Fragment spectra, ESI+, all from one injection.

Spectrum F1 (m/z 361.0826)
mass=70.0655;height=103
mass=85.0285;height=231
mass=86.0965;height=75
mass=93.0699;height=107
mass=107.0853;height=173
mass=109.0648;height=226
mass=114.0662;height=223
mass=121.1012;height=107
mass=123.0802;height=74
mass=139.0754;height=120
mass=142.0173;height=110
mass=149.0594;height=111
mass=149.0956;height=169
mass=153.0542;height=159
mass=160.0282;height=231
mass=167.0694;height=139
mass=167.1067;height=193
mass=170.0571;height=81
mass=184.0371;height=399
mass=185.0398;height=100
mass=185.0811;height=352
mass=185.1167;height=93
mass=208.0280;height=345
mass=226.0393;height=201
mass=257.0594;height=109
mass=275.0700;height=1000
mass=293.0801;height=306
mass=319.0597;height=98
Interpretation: Small ions: 153.0542 C8H9O3+, 123.0802 C8H11O+, 121.1012 C9H13+, 114.0662 C4H8N3O+, 109.0648 C7H9O+, 107.0853 C8H11+, 93.0699 C7H9+, 86.0965 C5H12N+, 85.0285 C4H5O2+, 70.0655 C4H8N+. No formula scored well. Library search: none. tR 121 s.

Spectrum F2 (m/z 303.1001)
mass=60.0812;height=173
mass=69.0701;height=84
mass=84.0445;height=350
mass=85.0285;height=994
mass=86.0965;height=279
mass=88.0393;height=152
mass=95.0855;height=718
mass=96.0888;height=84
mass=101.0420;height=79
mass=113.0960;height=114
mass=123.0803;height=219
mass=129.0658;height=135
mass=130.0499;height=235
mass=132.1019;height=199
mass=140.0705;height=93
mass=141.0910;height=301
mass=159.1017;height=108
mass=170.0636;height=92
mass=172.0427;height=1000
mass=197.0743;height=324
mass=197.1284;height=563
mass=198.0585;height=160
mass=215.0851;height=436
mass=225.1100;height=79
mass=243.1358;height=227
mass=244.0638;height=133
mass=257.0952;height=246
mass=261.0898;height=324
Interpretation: Ion C12H19N2O5S+, likely [M+H]+ of C12H18N2O5S; structure open. Class: Carboxylic acids and derivatives. tR 119 s.
Peak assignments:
  60.0812 C3H10N+
  69.0701 C5H9+
  84.0445 C4H6NO+
  85.0285 C4H5O2+
  86.0965 C5H12N+
  88.0393 C3H6NO2+
  95.0855 C7H11+
  101.0420 C5H9S+
  113.0960 C7H13O+
  123.0803 C8H11O+
  129.0658 C5H9N2O2+
  130.0499 C5H8NO3+
  132.1019 C6H14NO2+
  140.0705 C7H10NO2+
  141.0910 C8H13O2+
  159.1017 C8H15O3+
  170.0636 C8H12NOS+
  172.0427 C7H10NO2S+
  197.0743 C9H13N2OS+
  197.1284 C10H17N2O2+
  198.0585 C9H12NO2S+
  215.0851 C9H15N2O2S+
  244.0638 C10H14NO4S+
  257.0952 C11H17N2O3S+
  261.0898 C10H17N2O4S+

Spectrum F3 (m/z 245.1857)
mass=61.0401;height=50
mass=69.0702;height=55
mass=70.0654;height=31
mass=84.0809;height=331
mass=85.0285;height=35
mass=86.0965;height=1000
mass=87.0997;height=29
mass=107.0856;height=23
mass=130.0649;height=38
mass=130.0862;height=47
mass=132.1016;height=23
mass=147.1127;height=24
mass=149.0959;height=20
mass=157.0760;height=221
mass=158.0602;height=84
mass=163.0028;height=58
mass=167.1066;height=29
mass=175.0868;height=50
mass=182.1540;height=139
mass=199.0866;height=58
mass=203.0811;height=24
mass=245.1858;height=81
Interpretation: [M+H]+ of C12H24N2O3; a weak lead is Leucylleucine, CC(C)CC(N)C(=O)NC(CC(C)C)C(=O)O or something close to it. Class: Carboxylic acids and derivatives. tR 121 s.
Ranked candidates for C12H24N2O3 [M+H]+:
  0.11 Leucylleucine, CC(C)CC(N)C(=O)NC(CC(C)C)C(=O)O
  0.06 Isoleucylisoleucine, CCC(C)C(N)C(=O)NC(C(=O)O)C(C)CC
  0.06 H-Leu-Ile-OH, CCC(C)C(NC(=O)C(N)CC(C)C)C(=O)O
  0.03 H-Ile-Leu-OH, CCC(C)C(N)C(=O)NC(CC(C)C)C(=O)O
  0.74 none of these
Peak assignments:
  69.0702 C5H9+
  84.0809 C5H10N+
  86.0965 C5H12N+
  130.0862 C6H12NO2+
  182.1540 C11H20NO+
  245.1858 precursor

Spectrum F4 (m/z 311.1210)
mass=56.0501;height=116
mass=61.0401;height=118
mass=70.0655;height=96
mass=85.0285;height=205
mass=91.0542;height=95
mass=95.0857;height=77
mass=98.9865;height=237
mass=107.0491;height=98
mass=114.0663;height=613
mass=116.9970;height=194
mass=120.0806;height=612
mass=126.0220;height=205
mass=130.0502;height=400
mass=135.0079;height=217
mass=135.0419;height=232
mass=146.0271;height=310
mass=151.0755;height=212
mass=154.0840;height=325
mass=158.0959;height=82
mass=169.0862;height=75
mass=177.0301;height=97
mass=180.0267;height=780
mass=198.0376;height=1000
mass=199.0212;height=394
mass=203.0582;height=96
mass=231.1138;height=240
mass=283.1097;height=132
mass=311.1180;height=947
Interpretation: Small ions: 169.0862 C9H13O3+, 158.0959 C11H12N+, 151.0755 C9H11O2+, 130.0502 C5H8NO3+, 120.0806 C8H10N+, 114.0663 C4H8N3O+, 107.0491 C7H7O+, 95.0857 C7H11+, 91.0542 C7H7+, 85.0285 C4H5O2+, 70.0655 C4H8N+, 56.0501 C3H6N+. Possible markers: 120.0806 (phenylalanine immonium). No formula scored well. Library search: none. tR 117 s.

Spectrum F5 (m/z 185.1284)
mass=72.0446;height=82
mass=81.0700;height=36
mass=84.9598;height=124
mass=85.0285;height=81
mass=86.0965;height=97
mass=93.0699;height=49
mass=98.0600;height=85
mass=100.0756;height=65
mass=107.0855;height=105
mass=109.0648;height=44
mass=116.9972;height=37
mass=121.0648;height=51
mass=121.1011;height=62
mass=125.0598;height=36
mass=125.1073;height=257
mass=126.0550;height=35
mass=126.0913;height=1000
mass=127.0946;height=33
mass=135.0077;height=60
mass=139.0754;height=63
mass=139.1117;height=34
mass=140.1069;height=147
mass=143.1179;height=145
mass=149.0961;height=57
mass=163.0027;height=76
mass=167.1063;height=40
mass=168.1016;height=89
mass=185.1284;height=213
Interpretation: The ion is C9H17N2O2+. A better scan would help confirm this. tR 120 s.
Peak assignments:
  72.0446 C3H6NO+
  85.0285 C4H5O2+
  86.0965 C5H12N+
  93.0699 C7H9+
  98.0600 C5H8NO+
  100.0756 C5H10NO+
  107.0855 C8H11+
  109.0648 C7H9O+
  121.0648 C8H9O+
  125.1073 C7H13N2+
  126.0913 C7H12NO+
  139.0754 C8H11O2+
  140.1069 C8H14NO+
  143.1179 C7H15N2O+
  168.1016 C9H14NO2+
  185.1284 precursor

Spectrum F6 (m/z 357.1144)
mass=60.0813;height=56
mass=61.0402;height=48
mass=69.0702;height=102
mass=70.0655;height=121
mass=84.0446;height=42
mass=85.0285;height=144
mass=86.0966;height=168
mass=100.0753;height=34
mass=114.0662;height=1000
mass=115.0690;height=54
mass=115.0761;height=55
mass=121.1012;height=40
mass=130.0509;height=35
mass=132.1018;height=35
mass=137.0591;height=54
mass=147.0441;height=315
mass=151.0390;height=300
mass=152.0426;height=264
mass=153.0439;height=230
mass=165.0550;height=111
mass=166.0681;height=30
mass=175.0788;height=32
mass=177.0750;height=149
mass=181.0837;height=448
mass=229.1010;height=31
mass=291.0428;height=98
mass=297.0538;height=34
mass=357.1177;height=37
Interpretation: Precursor loses C6H8O6 to 181.0837. Small ions: 114.0662 C4H8N3O+, 86.0966 C5H12N+, 85.0285 C4H5O2+, 70.0655 C4H8N+, 69.0702 C5H9+, 60.0813 C3H10N+. Possible markers: 86.0966 (leucine or isoleucine immonium). Tentative formulas, best first: C12H17N6O7+ 0.31. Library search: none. tR 116 s.

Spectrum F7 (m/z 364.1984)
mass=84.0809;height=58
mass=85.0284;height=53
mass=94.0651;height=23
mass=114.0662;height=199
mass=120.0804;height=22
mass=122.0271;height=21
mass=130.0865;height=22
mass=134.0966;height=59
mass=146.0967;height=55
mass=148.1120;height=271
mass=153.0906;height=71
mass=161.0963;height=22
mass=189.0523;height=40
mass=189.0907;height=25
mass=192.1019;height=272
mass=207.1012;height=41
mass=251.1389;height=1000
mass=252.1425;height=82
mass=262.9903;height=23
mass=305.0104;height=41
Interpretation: Small ions: 148.1120 C10H14N+, 146.0967 C10H12N+, 134.0966 C9H12N+, 114.0662 C4H8N3O+, 85.0284 C4H5O2+, 84.0809 C5H10N+. No formula scored well. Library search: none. tR 119 s.

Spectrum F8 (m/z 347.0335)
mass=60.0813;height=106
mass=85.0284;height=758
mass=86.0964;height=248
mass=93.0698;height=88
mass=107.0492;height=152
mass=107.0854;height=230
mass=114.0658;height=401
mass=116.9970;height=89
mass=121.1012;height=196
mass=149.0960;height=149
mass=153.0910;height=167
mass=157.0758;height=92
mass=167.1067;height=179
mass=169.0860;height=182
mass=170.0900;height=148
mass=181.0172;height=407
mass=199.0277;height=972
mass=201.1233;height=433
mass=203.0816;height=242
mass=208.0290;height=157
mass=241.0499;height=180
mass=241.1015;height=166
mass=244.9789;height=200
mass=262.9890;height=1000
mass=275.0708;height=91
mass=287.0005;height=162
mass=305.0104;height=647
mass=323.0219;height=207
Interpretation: Small ions: 157.0758 C10H9N2+, 121.1012 C9H13+, 114.0658 C4H8N3O+, 107.0854 C8H11+, 107.0492 C7H7O+, 93.0698 C7H9+, 86.0964 C5H12N+, 85.0284 C4H5O2+, 60.0813 C3H10N+. Possible markers: 86.0964 (leucine or isoleucine immonium), 85.0284 (the acylcarnitine marker). No formula scored well. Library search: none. tR 118 s.

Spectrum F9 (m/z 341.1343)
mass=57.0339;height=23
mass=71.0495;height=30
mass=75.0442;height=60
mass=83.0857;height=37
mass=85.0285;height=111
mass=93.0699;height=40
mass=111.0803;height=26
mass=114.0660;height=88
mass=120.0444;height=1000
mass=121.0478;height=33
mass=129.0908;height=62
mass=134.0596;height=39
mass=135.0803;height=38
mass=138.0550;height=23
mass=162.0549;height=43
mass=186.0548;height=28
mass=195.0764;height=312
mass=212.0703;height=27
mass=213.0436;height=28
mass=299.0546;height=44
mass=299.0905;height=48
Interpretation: Tentative composition C15H21N2O7+. tR 117 s.
Ranked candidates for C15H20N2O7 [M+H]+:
  0.15 CC1OC(Nc2ccccc2C(=O)NCC(=O)O)C(O)C(O)C1O (in silico)
  0.85 none of these
Peak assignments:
  75.0442 C3H7O2+
  85.0285 C4H5O2+
  93.0699 C7H9+
  120.0444 C7H6NO+
  129.0908 C7H13O2+
  162.0549 C9H8NO2+
  195.0764 C9H11N2O3+

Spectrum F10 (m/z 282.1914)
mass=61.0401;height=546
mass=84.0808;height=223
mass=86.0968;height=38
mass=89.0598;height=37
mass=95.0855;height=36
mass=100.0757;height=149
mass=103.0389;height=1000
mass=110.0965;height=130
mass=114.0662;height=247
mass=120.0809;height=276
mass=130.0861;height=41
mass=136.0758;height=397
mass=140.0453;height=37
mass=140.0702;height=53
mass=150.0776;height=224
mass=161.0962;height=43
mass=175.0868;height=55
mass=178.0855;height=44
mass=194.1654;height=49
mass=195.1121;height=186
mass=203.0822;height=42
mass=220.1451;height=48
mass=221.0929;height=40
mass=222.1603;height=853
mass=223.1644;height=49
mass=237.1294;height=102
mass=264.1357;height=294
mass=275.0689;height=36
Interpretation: The ion is C12H28NO6+. A better scan would help confirm this. tR 122 s.

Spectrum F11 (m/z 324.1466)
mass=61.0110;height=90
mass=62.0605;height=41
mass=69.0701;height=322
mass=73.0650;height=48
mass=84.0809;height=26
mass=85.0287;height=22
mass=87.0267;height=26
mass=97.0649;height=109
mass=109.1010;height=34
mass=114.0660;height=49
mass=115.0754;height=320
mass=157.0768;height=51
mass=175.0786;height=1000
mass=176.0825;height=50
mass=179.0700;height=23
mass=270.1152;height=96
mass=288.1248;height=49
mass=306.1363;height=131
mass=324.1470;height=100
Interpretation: Precursor loses H2O to 306.1363. Small ions: 115.0754 C6H11O2+, 97.0649 C6H9O+, 69.0701 C5H9+. Tentative formulas, best first: C13H26NO6S+ 0.42. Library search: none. tR 120 s.

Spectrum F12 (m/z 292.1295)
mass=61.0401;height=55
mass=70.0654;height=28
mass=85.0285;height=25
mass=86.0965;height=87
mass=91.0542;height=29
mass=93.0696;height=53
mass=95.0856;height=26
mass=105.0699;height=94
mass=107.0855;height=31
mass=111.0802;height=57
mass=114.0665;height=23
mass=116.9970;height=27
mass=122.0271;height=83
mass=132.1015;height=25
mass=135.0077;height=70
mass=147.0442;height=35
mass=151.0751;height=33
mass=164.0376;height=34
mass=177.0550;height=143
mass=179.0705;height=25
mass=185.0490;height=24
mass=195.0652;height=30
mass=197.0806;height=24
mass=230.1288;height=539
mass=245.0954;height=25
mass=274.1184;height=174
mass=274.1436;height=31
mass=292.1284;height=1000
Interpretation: Tentative composition C14H18N3O4+. tR 121 s.
Peak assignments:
  70.0654 C4H8N+
  85.0285 C4H5O2+
  86.0965 C5H12N+
  91.0542 C7H7+
  93.0696 C7H9+
  95.0856 C7H11+
  105.0699 C8H9+
  107.0855 C8H11+
  111.0802 C7H11O+
  114.0665 C4H8N3O+
  132.1015 C6H14NO2+
  147.0442 C9H7O2+
  151.0751 C9H11O2+
  177.0550 C10H9O3+
  179.0705 C10H11O3+
  195.0652 C10H11O4+
  197.0806 C10H13O4+
  230.1288 C13H16N3O+
  274.1184 C14H16N3O3+
  292.1284 precursor

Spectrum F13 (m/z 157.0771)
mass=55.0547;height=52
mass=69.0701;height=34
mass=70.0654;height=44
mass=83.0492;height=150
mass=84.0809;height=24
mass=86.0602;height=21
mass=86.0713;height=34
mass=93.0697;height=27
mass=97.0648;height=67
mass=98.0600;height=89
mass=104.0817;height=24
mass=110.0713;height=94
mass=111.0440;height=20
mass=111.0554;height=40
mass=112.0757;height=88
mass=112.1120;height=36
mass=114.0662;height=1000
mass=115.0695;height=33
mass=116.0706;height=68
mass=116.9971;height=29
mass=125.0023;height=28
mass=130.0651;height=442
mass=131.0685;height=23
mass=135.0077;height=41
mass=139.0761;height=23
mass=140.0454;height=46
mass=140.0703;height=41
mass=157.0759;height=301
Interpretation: Precursor loses HCN to 130.0651. Small ions: 130.0651 C9H8N+, 55.0547 C4H7+. Possible markers: 130.0651 (indole methylene). No formula scored well. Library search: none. tR 116 s.

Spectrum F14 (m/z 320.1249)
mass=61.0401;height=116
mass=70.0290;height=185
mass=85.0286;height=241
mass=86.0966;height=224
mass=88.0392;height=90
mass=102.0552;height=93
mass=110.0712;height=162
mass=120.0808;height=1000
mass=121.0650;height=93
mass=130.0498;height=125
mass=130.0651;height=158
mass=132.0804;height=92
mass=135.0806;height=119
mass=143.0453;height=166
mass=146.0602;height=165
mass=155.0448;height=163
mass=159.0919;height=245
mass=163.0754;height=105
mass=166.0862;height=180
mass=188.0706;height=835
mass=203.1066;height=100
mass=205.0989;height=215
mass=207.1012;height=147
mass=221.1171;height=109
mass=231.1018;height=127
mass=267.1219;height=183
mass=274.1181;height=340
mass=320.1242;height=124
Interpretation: [M+H]+ of C15H17N3O5; a weak lead is aspartyltryptophan, NC(CC(=O)O)C(=O)NC(Cc1c[nH]c2ccccc12)C(=O)O or something close to it. Class: Carboxylic acids and derivatives. tR 118 s.
Ranked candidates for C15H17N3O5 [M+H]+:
  0.20 aspartyltryptophan, NC(CC(=O)O)C(=O)NC(Cc1c[nH]c2ccccc12)C(=O)O
  0.80 none of these
Peak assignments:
  70.0290 C3H4NO+
  85.0286 C4H5O2+
  86.0966 C5H12N+
  88.0392 C3H6NO2+
  102.0552 C4H8NO2+
  110.0712 C5H8N3+
  120.0808 C8H10N+
  121.0650 C8H9O+
  130.0498 C5H8NO3+
  130.0651 C9H8N+
  132.0804 C9H10N+
  135.0806 C9H11O+
  143.0453 C5H7N2O3+
  146.0602 C9H8NO+
  155.0448 C6H7N2O3+
  159.0919 C10H11N2+
  163.0754 C10H11O2+
  166.0862 C9H12NO2+
  188.0706 C11H10NO2+
  203.1066 C13H15O2+
  207.1012 C12H15O3+
  221.1171 C13H17O3+
  231.1018 C14H15O3+
  267.1219 C12H17N3O4+•
  274.1181 C14H16N3O3+
  320.1242 precursor

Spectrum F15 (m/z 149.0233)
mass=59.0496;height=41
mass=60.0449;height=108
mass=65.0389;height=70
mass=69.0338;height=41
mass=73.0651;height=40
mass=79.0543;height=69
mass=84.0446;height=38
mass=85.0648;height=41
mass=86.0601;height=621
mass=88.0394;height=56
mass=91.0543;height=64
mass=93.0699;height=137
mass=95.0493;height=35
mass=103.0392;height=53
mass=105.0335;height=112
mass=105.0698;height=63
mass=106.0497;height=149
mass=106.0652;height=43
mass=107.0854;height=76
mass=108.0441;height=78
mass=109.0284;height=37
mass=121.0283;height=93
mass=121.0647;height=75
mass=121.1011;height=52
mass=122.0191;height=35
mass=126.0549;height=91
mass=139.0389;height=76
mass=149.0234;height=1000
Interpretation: Tentative composition C8H5O3+. tR 117 s.

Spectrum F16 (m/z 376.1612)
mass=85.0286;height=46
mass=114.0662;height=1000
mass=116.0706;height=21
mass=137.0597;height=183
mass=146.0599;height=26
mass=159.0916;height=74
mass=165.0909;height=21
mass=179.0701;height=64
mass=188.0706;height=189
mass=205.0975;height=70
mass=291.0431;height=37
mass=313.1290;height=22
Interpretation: Tentative composition C16H26NO9+. A better scan would help confirm this. tR 117 s.

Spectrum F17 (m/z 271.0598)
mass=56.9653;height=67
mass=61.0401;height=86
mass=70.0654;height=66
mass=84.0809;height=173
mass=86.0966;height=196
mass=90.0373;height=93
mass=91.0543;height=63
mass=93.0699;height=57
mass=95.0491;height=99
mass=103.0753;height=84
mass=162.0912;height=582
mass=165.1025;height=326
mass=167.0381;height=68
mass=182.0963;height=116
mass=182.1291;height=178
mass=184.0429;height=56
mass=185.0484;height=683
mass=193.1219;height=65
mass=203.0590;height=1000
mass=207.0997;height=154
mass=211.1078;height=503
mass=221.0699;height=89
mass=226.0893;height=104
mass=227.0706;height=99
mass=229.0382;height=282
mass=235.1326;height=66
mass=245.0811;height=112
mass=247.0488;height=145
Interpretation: Small ions: 103.0753 C5H11O2+, 91.0543 C7H7+, 86.0966 C5H12N+, 84.0809 C5H10N+, 70.0654 C4H8N+. Possible markers: 86.0966 (leucine or isoleucine immonium), 84.0809 (lysine or pipecolate immonium). No formula scored well. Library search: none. tR 120 s.

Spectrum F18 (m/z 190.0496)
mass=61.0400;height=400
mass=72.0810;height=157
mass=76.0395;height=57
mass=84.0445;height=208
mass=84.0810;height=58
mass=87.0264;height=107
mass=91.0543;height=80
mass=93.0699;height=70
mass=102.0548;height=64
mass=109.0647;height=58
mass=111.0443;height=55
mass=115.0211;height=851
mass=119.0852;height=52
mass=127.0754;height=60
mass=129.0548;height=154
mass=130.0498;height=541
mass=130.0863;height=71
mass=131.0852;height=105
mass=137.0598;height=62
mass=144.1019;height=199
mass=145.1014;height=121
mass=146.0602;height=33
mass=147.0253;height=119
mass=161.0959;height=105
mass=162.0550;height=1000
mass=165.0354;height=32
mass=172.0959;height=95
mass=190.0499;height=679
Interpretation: Ion C10H8NO3+, likely [M+H]+ of C10H7NO3; structure open. tR 118 s.

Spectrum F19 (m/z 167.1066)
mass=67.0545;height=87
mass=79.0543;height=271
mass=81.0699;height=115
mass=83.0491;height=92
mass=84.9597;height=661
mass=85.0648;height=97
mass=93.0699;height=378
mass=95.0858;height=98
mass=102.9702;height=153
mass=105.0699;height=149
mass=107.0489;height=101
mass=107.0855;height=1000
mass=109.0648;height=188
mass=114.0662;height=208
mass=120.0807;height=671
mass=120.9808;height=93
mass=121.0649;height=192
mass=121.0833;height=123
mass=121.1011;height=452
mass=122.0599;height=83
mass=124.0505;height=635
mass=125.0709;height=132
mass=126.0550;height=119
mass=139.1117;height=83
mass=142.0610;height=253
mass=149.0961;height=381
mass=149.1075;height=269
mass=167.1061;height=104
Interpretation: Precursor loses H2O to 149.0961, CH2O2 to 121.1011, C2H6O to 121.0649, C2H4O2 to 107.0855. Small ions: 149.0961 C10H13O+, 139.1117 C9H15O+, 125.0709 C6H9N2O+, 124.0505 C5H6N3O+, 122.0599 C7H8NO+, 121.1011 C9H13+, 121.0649 C8H9O+, 120.0807 C8H10N+, 114.0662 C4H8N3O+, 109.0648 C7H9O+, 107.0855 C8H11+, 107.0489 C7H7O+, 105.0699 C8H9+, 95.0858 C7H11+, 93.0699 C7H9+, 85.0648 C5H9O+, 83.0491 C5H7O+, 81.0699 C6H9+, 79.0543 C6H7+, 67.0545 C5H7+. Possible markers: 120.0807 (phenylalanine immonium). No formula scored well. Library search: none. tR 122 s.

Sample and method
Species: Homo sapiens
Acquired on: Q Exactive
Preparation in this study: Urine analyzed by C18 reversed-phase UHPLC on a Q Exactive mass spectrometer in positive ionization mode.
Sample metadata: material: urine; clinical group: type 1 diabetes; method: C18 RP-UHPLC positive mode, Q Exactive
Title: SEED Grants - - Urine
MassIVE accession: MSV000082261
